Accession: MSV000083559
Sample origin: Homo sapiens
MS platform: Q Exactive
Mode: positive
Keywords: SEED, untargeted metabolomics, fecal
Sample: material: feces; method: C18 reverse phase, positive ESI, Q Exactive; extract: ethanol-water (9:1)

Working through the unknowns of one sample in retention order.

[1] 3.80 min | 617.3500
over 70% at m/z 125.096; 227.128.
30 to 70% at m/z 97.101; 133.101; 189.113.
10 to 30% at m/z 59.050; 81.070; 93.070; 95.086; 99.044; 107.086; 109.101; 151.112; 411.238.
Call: Tentative composition C31H53O12+.
Fragment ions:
- 59.050 C3H7O+
- 81.070 C6H9+
- 93.070 C7H9+
- 95.086 C7H11+
- 97.101 C7H13+
- 99.044 C5H7O2+
- 107.086 C8H11+
- 109.101 C8H13+
- 125.096 C8H13O+
- 133.101 C10H13+
- 151.112 C10H15O+
- 189.113 C9H17O4+
- 227.128 C12H19O4+
- 411.238 C22H35O7+

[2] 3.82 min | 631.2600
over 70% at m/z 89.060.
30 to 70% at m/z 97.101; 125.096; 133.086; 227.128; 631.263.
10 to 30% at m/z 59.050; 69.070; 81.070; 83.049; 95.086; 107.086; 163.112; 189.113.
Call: Small ions: 107.086 C8H11+, 97.101 C7H13+, 95.086 C7H11+, 89.060 C4H9O2+, 81.070 C6H9+, 69.070 C5H9+, 59.050 C3H7O+. Often a marker: 89.060 (polyethylene glycol unit); isomers are possible. Ranked ion formulas (unconfirmed): C29H43O15+, score 0.45.

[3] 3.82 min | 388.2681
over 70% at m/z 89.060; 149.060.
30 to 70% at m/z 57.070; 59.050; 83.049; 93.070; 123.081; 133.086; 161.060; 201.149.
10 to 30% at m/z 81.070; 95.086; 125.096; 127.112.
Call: Ion C20H38NO6+, likely [M+NH4]+ of C20H34O6; structure open. Confidence 0.77.
Fragment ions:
- 57.070 C4H9+
- 59.050 C3H7O+
- 81.070 C6H9+
- 83.049 C5H7O+
- 89.060 C4H9O2+
- 93.070 C7H9+
- 95.086 C7H11+
- 123.081 C8H11O+
- 125.096 C8H13O+
- 127.112 C8H15O+
- 133.086 C6H13O3+
- 149.060 C9H9O2+
- 161.060 C10H9O2+
- 201.149 C11H21O3+

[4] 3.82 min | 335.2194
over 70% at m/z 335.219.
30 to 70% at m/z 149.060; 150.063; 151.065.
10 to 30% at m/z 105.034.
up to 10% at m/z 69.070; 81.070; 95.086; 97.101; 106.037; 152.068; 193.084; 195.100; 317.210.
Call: Ion C18H32NaO4+, likely [M+Na]+ of C18H32O4; structure open.

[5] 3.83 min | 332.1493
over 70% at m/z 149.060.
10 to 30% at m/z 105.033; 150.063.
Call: [M+NH4]+ of C18H18O5; best candidate, uncertain: Diethylene glycol dibenzoate, O=C(OCCOCCOC(=O)c1ccccc1)c1ccccc1. Likely class: Benzene and substituted derivatives. Confidence 0.70.
Chance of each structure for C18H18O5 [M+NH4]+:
- Diethylene glycol dibenzoate, O=C(OCCOCCOC(=O)c1ccccc1)c1ccccc1 (70%)
- not listed (30%)
Fragment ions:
- 105.033 C7H5O+
- 149.060 C9H9O2+

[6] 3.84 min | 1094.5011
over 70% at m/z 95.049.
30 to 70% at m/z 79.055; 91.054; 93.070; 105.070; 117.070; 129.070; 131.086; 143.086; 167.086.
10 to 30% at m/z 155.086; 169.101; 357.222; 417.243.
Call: Small ions: 169.101 C13H13+, 155.086 C12H11+, 143.086 C11H11+, 131.086 C10H11+, 129.070 C10H9+, 117.070 C9H9+, 105.070 C8H9+, 93.070 C7H9+, 91.054 C7H7+, 79.055 C6H7+. Often a marker: 91.054 (benzyl or tropylium); isomers are possible.

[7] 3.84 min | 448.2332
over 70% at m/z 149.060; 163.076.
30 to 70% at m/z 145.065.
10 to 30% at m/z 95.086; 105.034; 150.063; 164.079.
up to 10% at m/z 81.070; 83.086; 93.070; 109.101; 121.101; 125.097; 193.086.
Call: Ion C24H34NO7+, likely [M+NH4]+ of C24H30O7; structure open. This scan alone may not settle the call. Confidence 0.82.
Fragment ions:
- 81.070 C6H9+
- 83.086 C6H11+
- 93.070 C7H9+
- 95.086 C7H11+
- 105.034 C7H5O+
- 109.101 C8H13+
- 121.101 C9H13+
- 125.097 C8H13O+
- 145.065 C10H9O+
- 149.060 C9H9O2+
- 163.076 C10H11O2+
- 193.086 C11H13O3+

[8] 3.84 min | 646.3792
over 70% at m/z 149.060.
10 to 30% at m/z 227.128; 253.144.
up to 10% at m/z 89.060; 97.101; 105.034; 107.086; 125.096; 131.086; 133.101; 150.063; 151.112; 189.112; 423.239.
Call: Ion C32H56NO12+, likely [M+NH4]+ of C32H52O12; structure open. Confidence 0.77.
Fragment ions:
- 89.060 C4H9O2+
- 97.101 C7H13+
- 105.034 C7H5O+
- 107.086 C8H11+
- 125.096 C8H13O+
- 131.086 C10H11+
- 133.101 C10H13+
- 149.060 C9H9O2+
- 151.112 C10H15O+
- 189.112 C9H17O4+
- 227.128 C12H19O4+
- 253.144 C14H21O4+
- 423.239 C23H35O7+

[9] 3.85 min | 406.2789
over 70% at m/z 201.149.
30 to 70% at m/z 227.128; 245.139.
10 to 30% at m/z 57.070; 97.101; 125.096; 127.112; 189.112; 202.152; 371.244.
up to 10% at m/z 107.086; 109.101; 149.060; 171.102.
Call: Tentative composition C20H40NO7+.
Fragment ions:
- 57.070 C4H9+
- 97.101 C7H13+
- 107.086 C8H11+
- 109.101 C8H13+
- 125.096 C8H13O+
- 127.112 C8H15O+
- 149.060 C9H9O2+
- 171.102 C9H15O3+
- 189.112 C9H17O4+
- 201.149 C11H21O3+
- 245.139 C12H21O5+
- 371.244 C20H35O6+ (loss of H2O + NH3)

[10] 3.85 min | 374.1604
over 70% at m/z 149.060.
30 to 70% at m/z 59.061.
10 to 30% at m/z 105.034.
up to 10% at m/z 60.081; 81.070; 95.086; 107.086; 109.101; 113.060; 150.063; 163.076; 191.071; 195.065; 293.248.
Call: Ion C20H24NO6+, likely [M+NH4]+ of C20H20O6; structure open. Confidence 0.89.
Fragment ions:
- 105.034 C7H5O+
- 113.060 C6H9O2+
- 149.060 C9H9O2+
- 163.076 C10H11O2+
- 191.071 C11H11O3+

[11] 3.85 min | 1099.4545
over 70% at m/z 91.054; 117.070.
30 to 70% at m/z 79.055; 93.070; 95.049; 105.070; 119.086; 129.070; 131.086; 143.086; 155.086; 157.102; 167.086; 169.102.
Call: Small ions: 169.102 C13H13+, 157.102 C12H13+, 155.086 C12H11+, 143.086 C11H11+, 131.086 C10H11+, 129.070 C10H9+, 119.086 C9H11+, 117.070 C9H9+, 105.070 C8H9+, 93.070 C7H9+, 91.054 C7H7+, 79.055 C6H7+. Often a marker: 91.054 (benzyl or tropylium); isomers are possible.

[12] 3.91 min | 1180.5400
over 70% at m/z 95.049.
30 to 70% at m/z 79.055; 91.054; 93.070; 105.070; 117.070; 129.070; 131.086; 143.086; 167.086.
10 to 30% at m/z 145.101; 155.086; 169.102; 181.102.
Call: Small ions: 169.102 C13H13+, 155.086 C12H11+, 145.101 C11H13+, 143.086 C11H11+, 131.086 C10H11+, 129.070 C10H9+, 117.070 C9H9+, 105.070 C8H9+, 93.070 C7H9+, 91.054 C7H7+, 79.055 C6H7+. Often a marker: 91.054 (benzyl or tropylium); isomers are possible.

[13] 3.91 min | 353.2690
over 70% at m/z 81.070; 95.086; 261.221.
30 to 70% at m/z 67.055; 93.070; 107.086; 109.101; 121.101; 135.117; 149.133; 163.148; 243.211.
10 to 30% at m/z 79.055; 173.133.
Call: A weak lead: MG 18:3, C21H36O4, [M+H]+. Confidence 0.57.
Fragment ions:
- 67.055 C5H7+
- 79.055 C6H7+
- 81.070 C6H9+
- 93.070 C7H9+
- 95.086 C7H11+
- 107.086 C8H11+
- 109.101 C8H13+
- 121.101 C9H13+
- 135.117 C10H15+
- 149.133 C11H17+
- 163.148 C12H19+
- 173.133 C13H17+
- 243.211 C18H27+
- 261.221 C18H29O+ (loss of C3H8O3)

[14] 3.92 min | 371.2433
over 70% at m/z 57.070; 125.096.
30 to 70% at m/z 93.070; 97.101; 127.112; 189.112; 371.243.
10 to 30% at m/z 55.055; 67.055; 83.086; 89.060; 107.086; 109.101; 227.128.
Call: Tentative composition C20H35O6+. Confidence 0.88.
Fragment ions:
- 55.055 C4H7+
- 57.070 C4H9+
- 67.055 C5H7+
- 83.086 C6H11+
- 89.060 C4H9O2+
- 93.070 C7H9+
- 97.101 C7H13+
- 107.086 C8H11+
- 109.101 C8H13+
- 125.096 C8H13O+
- 127.112 C8H15O+
- 189.112 C9H17O4+
- 227.128 C12H19O4+
- 371.243 C20H35O6+ precursor

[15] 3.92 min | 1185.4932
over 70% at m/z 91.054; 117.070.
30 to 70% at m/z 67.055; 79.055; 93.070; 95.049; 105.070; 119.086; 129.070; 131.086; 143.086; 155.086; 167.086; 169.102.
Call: Small ions: 169.102 C13H13+, 155.086 C12H11+, 143.086 C11H11+, 131.086 C10H11+, 129.070 C10H9+, 119.086 C9H11+, 117.070 C9H9+, 105.070 C8H9+, 93.070 C7H9+, 91.054 C7H7+, 79.055 C6H7+, 67.055 C5H7+. Often a marker: 91.054 (benzyl or tropylium); isomers are possible.

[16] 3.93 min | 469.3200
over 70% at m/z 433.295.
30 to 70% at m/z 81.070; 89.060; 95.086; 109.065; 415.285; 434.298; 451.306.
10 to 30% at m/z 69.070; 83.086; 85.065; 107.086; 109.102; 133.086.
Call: Tentative composition C23H49O7S+. This scan alone may not settle the call. Confidence 0.72.
Chance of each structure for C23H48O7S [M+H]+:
- OCCOCCOCCOCCOCCOCCOCCCCCCCCCCCS (30%)
- CCCCCCCCCCC(S)OCCOCCOCCOCCOCCOCCO (3%)
- not listed (67%)
Fragment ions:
- 69.070 C5H9+
- 81.070 C6H9+
- 83.086 C6H11+
- 85.065 C5H9O+
- 89.060 C4H9O2+
- 95.086 C7H11+
- 107.086 C8H11+
- 109.065 C7H9O+
- 109.102 C8H13+
- 133.086 C6H13O3+
- 451.306 C23H47O6S+ (loss of H2O)

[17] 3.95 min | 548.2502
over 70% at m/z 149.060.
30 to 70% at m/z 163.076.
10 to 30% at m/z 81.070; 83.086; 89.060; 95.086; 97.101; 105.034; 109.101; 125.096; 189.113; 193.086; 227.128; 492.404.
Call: Tentative composition C28H38NO10+. Confidence 0.57.
Chance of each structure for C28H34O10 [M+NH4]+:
- bis[2-(2-benzoyloxyethoxy)ethyl] hexanedioate, O=C(CCCCC(=O)OCCOCCOC(=O)c1ccccc1)OCCOCCOC(=O)c1ccccc1 (30%)
- not listed (70%)
Fragment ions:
- 81.070 C6H9+
- 83.086 C6H11+
- 89.060 C4H9O2+
- 95.086 C7H11+
- 97.101 C7H13+
- 105.034 C7H5O+
- 109.101 C8H13+
- 125.096 C8H13O+
- 149.060 C9H9O2+
- 163.076 C10H11O2+
- 189.113 C9H17O4+
- 193.086 C11H13O3+
- 227.128 C12H19O4+

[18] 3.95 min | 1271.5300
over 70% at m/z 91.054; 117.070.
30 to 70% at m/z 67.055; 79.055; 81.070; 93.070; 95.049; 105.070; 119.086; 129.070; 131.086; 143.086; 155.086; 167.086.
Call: Small ions: 155.086 C12H11+, 143.086 C11H11+, 131.086 C10H11+, 129.070 C10H9+, 119.086 C9H11+, 117.070 C9H9+, 105.070 C8H9+, 93.070 C7H9+, 91.054 C7H7+, 81.070 C6H9+, 79.055 C6H7+, 67.055 C5H7+. Often a marker: 91.054 (benzyl or tropylium); isomers are possible.

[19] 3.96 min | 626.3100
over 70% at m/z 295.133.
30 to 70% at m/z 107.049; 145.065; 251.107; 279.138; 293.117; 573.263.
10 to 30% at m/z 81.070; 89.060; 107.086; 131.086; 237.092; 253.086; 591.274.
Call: Tentative composition C38H44NO7+. Another ion of the same compound would help confirm this. Confidence 0.68.
Fragment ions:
- 81.070 C6H9+
- 107.049 C7H7O+
- 107.086 C8H11+
- 131.086 C10H11+
- 145.065 C10H9O+
- 237.092 C16H13O2+
- 251.107 C17H15O2+
- 253.086 C16H13O3+
- 279.138 C19H19O2+
- 293.117 C19H17O3+
- 295.133 C19H19O3+
- 573.263 C38H37O5+ (loss of 2 H2O + NH3)
- 591.274 C38H39O6+ (loss of H2O + NH3)

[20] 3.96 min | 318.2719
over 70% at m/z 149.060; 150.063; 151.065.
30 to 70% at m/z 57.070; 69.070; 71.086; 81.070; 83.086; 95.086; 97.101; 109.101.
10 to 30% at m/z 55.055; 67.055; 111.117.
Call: Small ions: 111.117 C8H15+, 109.101 C8H13+, 97.101 C7H13+, 95.086 C7H11+, 83.086 C6H11+, 81.070 C6H9+, 71.086 C5H11+, 69.070 C5H9+, 67.055 C5H7+, 57.070 C4H9+, 55.055 C4H7+.

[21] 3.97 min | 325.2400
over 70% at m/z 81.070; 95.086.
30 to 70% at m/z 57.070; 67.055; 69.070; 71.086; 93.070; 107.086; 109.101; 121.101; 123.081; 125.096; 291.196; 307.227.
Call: Tentative composition C19H33O4+. Confidence 0.72.
Fragment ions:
- 57.070 C4H9+
- 67.055 C5H7+
- 69.070 C5H9+
- 71.086 C5H11+
- 81.070 C6H9+
- 93.070 C7H9+
- 95.086 C7H11+
- 107.086 C8H11+
- 109.101 C8H13+
- 121.101 C9H13+
- 123.081 C8H11O+
- 125.096 C8H13O+
- 291.196 C18H27O3+ (loss of CH6O)
- 307.227 C19H31O3+ (loss of H2O)

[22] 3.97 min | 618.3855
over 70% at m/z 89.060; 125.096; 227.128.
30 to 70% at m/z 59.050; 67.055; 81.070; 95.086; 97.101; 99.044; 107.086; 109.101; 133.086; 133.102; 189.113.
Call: Tentative composition C31H56NO11+.
Fragment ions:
- 59.050 C3H7O+
- 67.055 C5H7+
- 81.070 C6H9+
- 89.060 C4H9O2+
- 95.086 C7H11+
- 97.101 C7H13+
- 99.044 C5H7O2+
- 107.086 C8H11+
- 109.101 C8H13+
- 125.096 C8H13O+
- 133.086 C6H13O3+
- 133.102 C10H13+
- 189.113 C9H17O4+
- 227.128 C12H19O4+

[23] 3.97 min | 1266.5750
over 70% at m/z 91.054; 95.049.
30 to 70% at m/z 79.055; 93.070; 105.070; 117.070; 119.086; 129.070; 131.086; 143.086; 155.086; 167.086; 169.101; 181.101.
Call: Small ions: 169.101 C13H13+, 155.086 C12H11+, 143.086 C11H11+, 131.086 C10H11+, 129.070 C10H9+, 119.086 C9H11+, 117.070 C9H9+, 105.070 C8H9+, 93.070 C7H9+, 91.054 C7H7+, 79.055 C6H7+. Often a marker: 91.054 (benzyl or tropylium); isomers are possible.

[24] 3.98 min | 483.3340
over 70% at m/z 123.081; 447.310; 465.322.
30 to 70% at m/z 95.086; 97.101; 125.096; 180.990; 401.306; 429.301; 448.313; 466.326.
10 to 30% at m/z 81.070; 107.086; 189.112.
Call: Tentative composition C27H47O7+. This scan alone may not settle the call. Confidence 0.77.
Fragment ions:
- 81.070 C6H9+
- 95.086 C7H11+
- 97.101 C7H13+
- 107.086 C8H11+
- 123.081 C8H11O+
- 125.096 C8H13O+
- 189.112 C9H17O4+
- 401.306 C26H41O3+ (loss of CH6O4)
- 429.301 C27H41O4+ (loss of 3 H2O)
- 447.310 C27H43O5+ (loss of 2 H2O)
- 465.322 C27H45O6+ (loss of H2O)

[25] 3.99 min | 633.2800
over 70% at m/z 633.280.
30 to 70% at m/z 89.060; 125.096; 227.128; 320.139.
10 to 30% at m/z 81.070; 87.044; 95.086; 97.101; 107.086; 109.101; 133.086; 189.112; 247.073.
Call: Tentative composition C38H42NaO7+. Another ion of the same compound would help confirm this. Confidence 0.55.
Fragment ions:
- 81.070 C6H9+
- 87.044 C4H7O2+
- 95.086 C7H11+
- 97.101 C7H13+
- 107.086 C8H11+
- 109.101 C8H13+
- 125.096 C8H13O+
- 189.112 C9H17O4+
- 227.128 C12H19O4+
- 247.073 C15H12NaO2+
- 633.280 C38H42NaO7+ precursor

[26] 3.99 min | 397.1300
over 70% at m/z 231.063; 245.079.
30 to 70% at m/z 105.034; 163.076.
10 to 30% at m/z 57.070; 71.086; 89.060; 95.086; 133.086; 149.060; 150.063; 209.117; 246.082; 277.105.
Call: Small ions: 95.086 C7H11+, 89.060 C4H9O2+, 71.086 C5H11+, 57.070 C4H9+. Often a marker: 89.060 (polyethylene glycol unit); isomers are possible.

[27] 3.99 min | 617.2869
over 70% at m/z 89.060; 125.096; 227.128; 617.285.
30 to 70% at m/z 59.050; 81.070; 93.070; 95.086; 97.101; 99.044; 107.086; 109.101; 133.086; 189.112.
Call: Ion C38H42NaO6+, likely [M+Na]+ of C38H42O6; structure open. Another ion of the same compound would help confirm this. Confidence 0.90.
Fragment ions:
- 59.050 C3H7O+
- 81.070 C6H9+
- 93.070 C7H9+
- 95.086 C7H11+
- 97.101 C7H13+
- 99.044 C5H7O2+
- 107.086 C8H11+
- 109.101 C8H13+
- 125.096 C8H13O+
- 189.112 C9H17O4+
- 227.128 C12H19O4+
- 617.285 C38H42NaO6+ precursor

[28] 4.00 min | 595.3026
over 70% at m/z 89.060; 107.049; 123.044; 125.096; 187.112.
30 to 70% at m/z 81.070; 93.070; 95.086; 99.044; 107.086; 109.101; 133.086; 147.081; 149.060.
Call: Tentative composition C38H43O6+. Another ion of the same compound would help confirm this. Confidence 0.74.
Fragment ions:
- 81.070 C6H9+
- 93.070 C7H9+
- 95.086 C7H11+
- 99.044 C5H7O2+
- 107.049 C7H7O+
- 107.086 C8H11+
- 109.101 C8H13+
- 123.044 C7H7O2+
- 125.096 C8H13O+
- 147.081 C10H11O+
- 149.060 C9H9O2+
- 187.112 C13H15O+

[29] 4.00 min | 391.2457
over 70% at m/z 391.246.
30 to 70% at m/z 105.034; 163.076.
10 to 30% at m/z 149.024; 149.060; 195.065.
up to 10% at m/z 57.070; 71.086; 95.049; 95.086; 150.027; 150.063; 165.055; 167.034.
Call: Tentative composition C21H36NaO5+. This scan alone may not settle the call. Confidence 0.68.
Fragment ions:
- 57.070 C4H9+
- 71.086 C5H11+
- 105.034 C7H5O+
- 149.024 C8H5O3+
- 149.060 C9H9O2+
- 163.076 C10H11O2+
- 167.034 C8H7O4+
- 195.065 C10H11O4+
- 391.246 C21H36NaO5+ precursor
